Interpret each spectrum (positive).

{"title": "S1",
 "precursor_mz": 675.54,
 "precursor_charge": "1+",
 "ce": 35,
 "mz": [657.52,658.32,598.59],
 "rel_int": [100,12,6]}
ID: Likely inorganic or metal-containing ion. Estimated probability 0.65. It comes off at 93.2 min.

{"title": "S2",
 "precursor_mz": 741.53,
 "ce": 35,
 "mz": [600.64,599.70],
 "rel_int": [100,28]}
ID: Ion formula probably C41H75NO8P+. The selected precursor is its M+1 isotope peak. It comes off at 92.5 min.

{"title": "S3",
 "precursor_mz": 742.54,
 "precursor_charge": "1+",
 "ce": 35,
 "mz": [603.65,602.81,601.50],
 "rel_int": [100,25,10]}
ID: Ion formula probably C41H77NO8P+. A better scan would help confirm this. It comes off at 92.5 min.

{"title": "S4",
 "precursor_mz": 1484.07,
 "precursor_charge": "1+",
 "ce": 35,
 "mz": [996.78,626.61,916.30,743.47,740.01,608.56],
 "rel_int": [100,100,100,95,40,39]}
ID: Ion formula probably C82H153N2O16P2+. This ion alone may not settle the call. It comes off at 93.2 min.

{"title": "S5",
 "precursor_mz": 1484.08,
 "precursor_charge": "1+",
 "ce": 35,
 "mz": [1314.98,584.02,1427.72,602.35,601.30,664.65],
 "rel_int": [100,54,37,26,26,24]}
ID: Ion formula probably C82H153N2O16P2+. This ion alone may not settle the call. It comes off at 93.1 min.

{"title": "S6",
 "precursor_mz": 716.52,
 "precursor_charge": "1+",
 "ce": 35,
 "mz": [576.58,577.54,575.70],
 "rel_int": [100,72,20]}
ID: Ion formula probably C39H75NO8P+. A better scan would help confirm this. It comes off at 93.0 min.

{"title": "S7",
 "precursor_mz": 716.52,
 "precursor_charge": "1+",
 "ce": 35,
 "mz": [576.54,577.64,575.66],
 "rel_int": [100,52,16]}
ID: Ion formula probably C39H75NO8P+. Class: Glycerophospholipids. A better scan would help confirm this. Estimated probability 0.88. It comes off at 92.9 min.

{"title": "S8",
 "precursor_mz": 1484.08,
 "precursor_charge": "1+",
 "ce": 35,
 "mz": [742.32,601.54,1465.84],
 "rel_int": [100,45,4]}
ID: Ion formula probably C82H153N2O16P2+. This ion alone may not settle the call. It comes off at 92.8 min.

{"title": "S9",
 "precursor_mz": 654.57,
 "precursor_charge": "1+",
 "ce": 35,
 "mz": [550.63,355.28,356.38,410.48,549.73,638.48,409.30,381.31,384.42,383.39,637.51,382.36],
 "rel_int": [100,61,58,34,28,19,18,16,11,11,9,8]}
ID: Ion formula probably C39H76NO6+. It comes off at 93.4 min.

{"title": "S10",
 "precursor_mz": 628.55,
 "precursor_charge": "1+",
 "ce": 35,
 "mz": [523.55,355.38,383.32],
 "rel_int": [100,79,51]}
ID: Ion formula probably C37H74NO6+. Estimated probability 0.69. It comes off at 93.3 min.

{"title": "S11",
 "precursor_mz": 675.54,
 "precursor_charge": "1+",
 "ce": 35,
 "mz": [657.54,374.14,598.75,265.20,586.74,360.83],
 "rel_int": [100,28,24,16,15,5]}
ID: Likely inorganic or metal-containing ion. Estimated probability 0.65. It comes off at 92.8 min.

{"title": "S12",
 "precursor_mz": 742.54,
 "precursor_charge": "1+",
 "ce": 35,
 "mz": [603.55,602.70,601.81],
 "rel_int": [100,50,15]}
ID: Ion formula probably C41H77NO8P+. A better scan would help confirm this. It comes off at 93.3 min.

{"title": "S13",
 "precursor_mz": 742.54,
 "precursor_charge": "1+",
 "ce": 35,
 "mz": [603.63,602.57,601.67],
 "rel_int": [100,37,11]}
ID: Ion formula probably C41H77NO8P+. A better scan would help confirm this. It comes off at 93.3 min.

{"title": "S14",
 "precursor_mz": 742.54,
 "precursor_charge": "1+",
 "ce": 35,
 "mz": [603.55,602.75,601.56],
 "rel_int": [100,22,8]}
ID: Ion formula probably C41H77NO8P+. A better scan would help confirm this. It comes off at 92.5 min.

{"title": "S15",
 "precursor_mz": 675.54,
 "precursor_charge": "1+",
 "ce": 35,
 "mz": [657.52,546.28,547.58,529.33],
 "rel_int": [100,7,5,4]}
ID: Likely inorganic or metal-containing ion. Estimated probability 0.65. It comes off at 92.8 min.

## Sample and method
Listed for the study as a whole: food metagenome, blank sample
Instrument: LTQ-FT (Thermo Fisher Scientific)
This injection: food: Cheeses (processed); organism: food metagenome
Project: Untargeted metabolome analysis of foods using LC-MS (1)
